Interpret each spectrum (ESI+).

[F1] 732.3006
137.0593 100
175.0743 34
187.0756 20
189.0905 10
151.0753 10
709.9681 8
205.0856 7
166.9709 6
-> [M+NH4]+ of C40H42O12; a weak lead is COc1cc(C2OCC3C(c4cc(OC)c(O)c(-c5cc(C6OCC7C(c8ccc(O)c(OC)c8)OCC67)cc(OC)c5O)c4)OCC23)ccc1O or something close to it. RT 299 s.
Ranked candidates for C40H42O12 [M+NH4]+: 39% COc1cc(C2OCC3C(c4cc(OC)c(O)c(-c5cc(C6OCC7C(c8ccc(O)c(OC)c8)OCC67)cc(OC)c5O)c4)OCC23)ccc1O; 61% none of these
Annotated peaks: 205.0856 = C12H13O3+; 189.0905 = C12H13O2+; 187.0756 = C12H11O2+; 175.0743 = C11H11O2+; 151.0753 = C9H11O2+; 137.0593 = C8H9O2+

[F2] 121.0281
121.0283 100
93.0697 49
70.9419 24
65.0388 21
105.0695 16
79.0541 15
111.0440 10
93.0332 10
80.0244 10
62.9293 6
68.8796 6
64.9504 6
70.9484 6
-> Composition C7H5O2+; not identified further. RT 407 s.

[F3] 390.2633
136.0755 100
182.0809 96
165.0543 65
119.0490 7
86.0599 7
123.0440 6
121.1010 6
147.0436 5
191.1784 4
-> A weak lead: FA 14:1 amide of tyrosine, C23H35NO4, [M+H]+. RT 379 s.
Annotated peaks: 191.1784 = C14H23+; 182.0809 = C9H12NO3+; 165.0543 = C9H9O3+; 147.0436 = C9H7O2+; 136.0755 = C8H10NO+; 123.0440 = C7H7O2+; 121.1010 = C9H13+; 119.0490 = C8H7O+; 86.0599 = C4H8NO+

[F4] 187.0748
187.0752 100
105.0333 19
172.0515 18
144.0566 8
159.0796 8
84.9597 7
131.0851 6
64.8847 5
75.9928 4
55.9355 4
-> Ion formula probably C12H11O2+. RT 299 s.
Annotated peaks: 187.0752 = precursor; 172.0515 = C11H8O2+•; 159.0796 = C11H11O+ (loss of CO); 144.0566 = C10H8O+•; 131.0851 = C10H11+ (loss of C2O2); 105.0333 = C7H5O+ (loss of C5H6O)

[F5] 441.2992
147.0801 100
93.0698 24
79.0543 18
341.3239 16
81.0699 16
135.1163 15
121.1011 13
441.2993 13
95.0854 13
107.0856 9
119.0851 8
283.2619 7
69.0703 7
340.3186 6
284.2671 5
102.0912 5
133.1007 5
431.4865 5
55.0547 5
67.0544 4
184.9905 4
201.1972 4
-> Ion formula probably C28H41O4+. RT 437 s.
Annotated peaks: 441.2993 = precursor; 283.2619 = C18H35O2+; 147.0801 = C10H11O+; 135.1163 = C10H15+; 133.1007 = C10H13+; 121.1011 = C9H13+; 119.0851 = C9H11+; 107.0856 = C8H11+; 95.0854 = C7H11+; 93.0698 = C7H9+; 81.0699 = C6H9+; 79.0543 = C6H7+; 69.0703 = C5H9+; 67.0544 = C5H7+; 55.0547 = C4H7+

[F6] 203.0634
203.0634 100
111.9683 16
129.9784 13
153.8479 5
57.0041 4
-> Ion formula probably C11H11N2S+. RT 483 s.

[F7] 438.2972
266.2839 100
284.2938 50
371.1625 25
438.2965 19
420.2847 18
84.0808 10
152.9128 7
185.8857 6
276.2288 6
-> Likely the lipid LPE O-16:1 (C21H44NO6P, [M+H]+). RT 384 s.
Annotated peaks: 438.2965 = precursor; 284.2938 = C18H38NO+; 266.2839 = C18H36N+; 84.0808 = C5H10N+

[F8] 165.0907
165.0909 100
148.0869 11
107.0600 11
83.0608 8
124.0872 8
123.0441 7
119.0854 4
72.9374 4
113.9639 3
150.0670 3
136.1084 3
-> Likely formula C10H12O2 ([M+H]+, ion C10H13O2+). RT 471 s.

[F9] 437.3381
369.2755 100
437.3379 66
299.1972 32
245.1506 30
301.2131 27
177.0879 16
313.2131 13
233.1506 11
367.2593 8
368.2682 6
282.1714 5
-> Ion formula probably C28H46NaO2+. Another ion of the same compound would help confirm this. RT 391 s.
Annotated peaks: 437.3379 = precursor; 369.2755 = C23H38NaO2+ (loss of C5H8); 367.2593 = C23H36NaO2+ (loss of C5H10); 313.2131 = C19H30NaO2+; 301.2131 = C18H30NaO2+; 299.1972 = C18H28NaO2+; 245.1506 = C14H22NaO2+; 233.1506 = C13H22NaO2+; 177.0879 = C9H14NaO2+

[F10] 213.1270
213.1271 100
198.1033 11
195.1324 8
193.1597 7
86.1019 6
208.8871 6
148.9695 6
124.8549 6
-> Ion formula probably C15H17O+. RT 417 s.

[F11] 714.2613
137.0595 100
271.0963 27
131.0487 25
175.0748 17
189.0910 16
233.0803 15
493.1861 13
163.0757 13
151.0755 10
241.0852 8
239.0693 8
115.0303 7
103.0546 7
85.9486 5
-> Small ions: 151.0755 C9H11O2+, 131.0487 C9H7O+. No confident formula. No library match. RT 302 s.

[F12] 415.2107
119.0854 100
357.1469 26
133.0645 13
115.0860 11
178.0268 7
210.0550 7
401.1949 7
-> Composition C24H31O6+; not identified further. RT 368 s.
Ranked candidates: 30% Schizandrin, COc1cc2c(c(OC)c1OC)-c1c(cc(OC)c(OC)c1OC)CC(C)(O)C(C)C2 as [M+H-H2O]+; 10% Dimethyldibenzylidene sorbitol, Cc1ccc(C2OC3COC(c4ccc(C)c(C)c4)OC3C(C(O)CO)O2)cc1C as [M+H]+; 6% CCc1ccc(C2OC3COC(c4ccc(CC)cc4)OC3C(C(O)CO)O2)cc1 as [M+H]+; 54% none of these
Annotated peaks: 401.1949 = C23H29O6+ (loss of CH2); 133.0645 = C9H9O+; 119.0854 = C9H11+

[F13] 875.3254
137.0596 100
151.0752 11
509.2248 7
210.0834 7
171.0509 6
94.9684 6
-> Small ions: 151.0752 C9H11O2+, 137.0596 C8H9O2+. No confident formula. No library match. RT 318 s.

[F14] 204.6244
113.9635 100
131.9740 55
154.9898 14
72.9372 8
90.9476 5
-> Likely inorganic or metal-containing ion. RT 435 s.

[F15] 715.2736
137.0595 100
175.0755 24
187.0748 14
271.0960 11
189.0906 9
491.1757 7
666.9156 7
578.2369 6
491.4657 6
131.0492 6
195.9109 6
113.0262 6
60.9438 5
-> Likely formula C40H42O12 ([M+H]+, ion C40H43O12+). RT 298 s.
Ranked candidates for C40H42O12 [M+H]+: 10% COc1cc(C2OCC3C(c4cc(OC)c(O)c(-c5cc(C6OCC7C(c8ccc(O)c(OC)c8)OCC67)cc(OC)c5O)c4)OCC23)ccc1O; 3% COc1cc(CC2COC(=O)C2Cc2cc(OC)c(O)c(-c3cc(CC4COC(=O)C4Cc4ccc(O)c(OC)c4)cc(OC)c3O)c2)ccc1O (in silico); 87% none of these
Annotated peaks: 271.0960 = C16H15O4+; 189.0906 = C12H13O2+; 187.0748 = C12H11O2+; 175.0755 = C11H11O2+; 137.0595 = C8H9O2+; 131.0492 = C9H7O+

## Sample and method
Source given for the study: environmental samples
MS platform: Q Exactive
Study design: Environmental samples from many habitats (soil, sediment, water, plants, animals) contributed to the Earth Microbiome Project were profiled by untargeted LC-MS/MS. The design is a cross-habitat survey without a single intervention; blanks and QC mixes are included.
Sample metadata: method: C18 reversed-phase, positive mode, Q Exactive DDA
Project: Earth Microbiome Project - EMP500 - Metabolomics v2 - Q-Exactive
